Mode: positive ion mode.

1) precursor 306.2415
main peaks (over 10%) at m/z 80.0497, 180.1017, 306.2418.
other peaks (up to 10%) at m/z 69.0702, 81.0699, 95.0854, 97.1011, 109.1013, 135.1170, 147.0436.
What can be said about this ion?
Best ion formula, uncertain: C19H32NO2+. Confidence 0.70. Eluted at 4.4 min.
Peak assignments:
- 69.0702 C5H9+
- 80.0497 C5H6N+
- 81.0699 C6H9+
- 95.0854 C7H11+
- 97.1011 C7H13+
- 109.1013 C8H13+ (loss of C11H19NO2)
- 135.1170 C10H15+ (loss of C9H17NO2)
- 147.0436 C9H7O2+ (loss of C10H25N)
- 180.1017 C10H14NO2+ (loss of C9H18)
- 306.2418 precursor

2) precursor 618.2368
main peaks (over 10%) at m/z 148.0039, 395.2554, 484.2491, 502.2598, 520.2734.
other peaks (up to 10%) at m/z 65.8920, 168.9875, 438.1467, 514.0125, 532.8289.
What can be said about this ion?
[M+Na]+ of C26H45NO10S2; a weak lead is 3-Sulfocholyltaurine, CC(CCC(=O)NCCS(=O)(=O)O)C1CCC2C3C(O)CC4CC(OS(=O)(=O)O)CCC4(C)C3CC(O)C12C or something close to it. Likely class: Steroids and steroid derivatives. Confidence 0.51. Eluted at 4.4 min.
Possible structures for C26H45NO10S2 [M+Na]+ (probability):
- 13% 3-Sulfocholyltaurine, CC(CCC(=O)NCCS(=O)(=O)O)C1CCC2C3C(O)CC4CC(OS(=O)(=O)O)CCC4(C)C3CC(O)C12C
- 9% CC(CCC(=O)NCCS(=O)(=O)O)C1CCC2C3C(OS(=O)(=O)O)CC4CC(O)CCC4(C)C3CC(O)C12C
- 7% CC(CCC(=O)NCCS(=O)(=O)O)C1CCC2C3C(OS(=O)(=O)O)C(O)C4CC(O)CCC4(C)C3CCC12C
- 71% something else
Peak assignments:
- 438.1467 C14H32NO10S2+ (loss of C12H13Na)

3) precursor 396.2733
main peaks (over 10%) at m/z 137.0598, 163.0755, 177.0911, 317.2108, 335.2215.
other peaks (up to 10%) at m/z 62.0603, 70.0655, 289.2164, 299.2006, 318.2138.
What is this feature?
C22H38NO5+; most likely C22H34O5 as [M+NH4]+. No structure assigned. Confidence 0.70. Eluted at 4.4 min.
Peak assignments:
- 137.0598 C8H9O2+
- 163.0755 C10H11O2+
- 177.0911 C11H13O2+
- 289.2164 C19H29O2+ (loss of C3H9NO3)
- 299.2006 C20H27O2+ (loss of C2H11NO3)
- 317.2108 C20H29O3+ (loss of C2H9NO2)
- 335.2215 C20H31O4+ (loss of C2H7NO)

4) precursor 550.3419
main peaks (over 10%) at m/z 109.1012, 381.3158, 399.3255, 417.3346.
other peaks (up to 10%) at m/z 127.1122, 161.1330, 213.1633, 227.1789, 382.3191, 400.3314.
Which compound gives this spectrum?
C27H52NO8S+; most likely C27H48O8S as [M+NH4]+. No structure assigned. Eluted at 4.4 min.

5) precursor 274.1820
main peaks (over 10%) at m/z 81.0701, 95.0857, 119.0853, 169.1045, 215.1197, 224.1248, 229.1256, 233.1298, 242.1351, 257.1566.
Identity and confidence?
Best ion formula, uncertain: C14H28NO2S+. This scan alone may not settle the call. Confidence 0.66. Eluted at 4.5 min.
Peak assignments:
- 81.0701 C6H9+ (loss of C8H19NO2S)
- 95.0857 C7H11+ (loss of C7H17NO2S)
- 119.0853 C9H11+ (loss of C5H17NO2S)
- 169.1045 C10H17S+ (loss of C4H11NO2)
- 229.1256 C12H21O2S+ (loss of C2H7N)
- 257.1566 C14H25O2S+ (loss of NH3)

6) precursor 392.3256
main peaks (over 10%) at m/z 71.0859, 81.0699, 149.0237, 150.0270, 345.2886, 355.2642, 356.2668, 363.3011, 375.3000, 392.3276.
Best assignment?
Best ion formula, uncertain: C23H42N3O2+. Confidence 0.54. Eluted at 4.4 min.
Peak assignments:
- 71.0859 C5H11+
- 81.0699 C6H9+
- 345.2886 C22H37N2O+ (loss of CH5NO)
- 363.3011 C22H39N2O2+ (loss of CH3N)
- 375.3000 C23H39N2O2+ (loss of NH3)
- 392.3276 precursor

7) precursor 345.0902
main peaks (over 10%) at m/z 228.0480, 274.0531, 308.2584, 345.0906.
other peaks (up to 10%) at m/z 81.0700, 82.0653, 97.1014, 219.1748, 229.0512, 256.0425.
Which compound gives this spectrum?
C17H17N2O4S+; most likely C17H16N2O4S as [M+H]+. No structure assigned. Confidence 0.78. Eluted at 4.4 min.
Peak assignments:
- 81.0700 C6H9+
- 82.0653 C5H8N+
- 228.0480 C13H10NOS+ (loss of C4H7NO3)
- 256.0425 C14H10NO2S+ (loss of C3H7NO2)
- 274.0531 C14H12NO3S+ (loss of C3H5NO)
- 345.0906 precursor

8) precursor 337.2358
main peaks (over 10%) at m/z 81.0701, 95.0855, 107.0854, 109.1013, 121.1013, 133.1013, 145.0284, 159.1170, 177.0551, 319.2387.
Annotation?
Best ion formula, uncertain: C20H33O4+. Confidence 0.87. Eluted at 4.4 min.
Peak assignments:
- 81.0701 C6H9+
- 95.0855 C7H11+
- 107.0854 C8H11+
- 109.1013 C8H13+
- 121.1013 C9H13+
- 133.1013 C10H13+
- 145.0284 C9H5O2+ (loss of C11H28O2)
- 159.1170 C12H15+ (loss of C8H18O4)
- 177.0551 C10H9O3+ (loss of C10H24O)
